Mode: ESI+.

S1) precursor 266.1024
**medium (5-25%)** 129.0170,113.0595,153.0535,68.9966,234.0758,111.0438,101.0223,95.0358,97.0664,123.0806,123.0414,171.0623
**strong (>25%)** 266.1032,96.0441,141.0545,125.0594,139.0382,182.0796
Neutral losses: CH4O to 234.0758. Candidate ion formulas, none certain: C13H16NO5+ (score 0.87, explains 85%). Top candidate: [M+H]+ of C13H15NO5. Under C13H16NO5+: fragments: 234.0758 C12H12NO4+, 182.0796 C9H12NO3+, 153.0535 C8H9O3+, 141.0545 C7H9O3+, 139.0382 C7H7O3+, 129.0170 C5H5O4+, 125.0594 C7H9O2+, 113.0595 C6H9O2+, 111.0438 C6H7O2+, 101.0223 C4H5O3+, 96.0441 C5H6NO+, 68.9966 C3HO2+. It comes off at 0.5 min.

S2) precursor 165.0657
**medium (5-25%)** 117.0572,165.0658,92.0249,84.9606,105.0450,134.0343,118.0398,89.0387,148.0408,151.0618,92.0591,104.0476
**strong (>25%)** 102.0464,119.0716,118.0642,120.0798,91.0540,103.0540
The ion is C8H9N2O2+. Possibly formed in the source. It comes off at 0.5 min.

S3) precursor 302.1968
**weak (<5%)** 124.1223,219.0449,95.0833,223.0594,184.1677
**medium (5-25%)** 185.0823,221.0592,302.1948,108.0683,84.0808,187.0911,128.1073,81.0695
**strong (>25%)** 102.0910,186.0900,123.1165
Ion C15H28NO5+, likely [M+H]+ of C15H27NO5; structure open. Estimated probability 0.87. It comes off at 0.8 min.
Annotated peaks: 81.0695 = C6H9+ | 84.0808 = C5H10N+ | 102.0910 = C5H12NO+ | 123.1165 = C9H15+ | 128.1073 = C7H14NO+ | 186.0900 = C12H12NO+ | 302.1948 = C15H28NO5+ (precursor)
Possible structures for C15H27NO5 [M+H]+ (probability): 0.52 CC1(C)CC(OC(=O)CCC(=O)O)CC(C)(C)N1CCO | 0.03 CCON1C(C)(C)CC(OC(=O)CCC(=O)O)CC1(C)C | 0.45 none of these

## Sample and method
Acquired on: impact HD
Preparation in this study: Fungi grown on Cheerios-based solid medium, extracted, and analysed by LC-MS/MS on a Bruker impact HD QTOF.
Sample metadata: material: fungal culture extract; run type: medium control; medium: Cheerios-based medium
Title: Metabolomic fungi samples grown on a Cheerios-based medium UPDATED
Keywords: Metabolomic, fungi, Microbes, Cheerios
Repository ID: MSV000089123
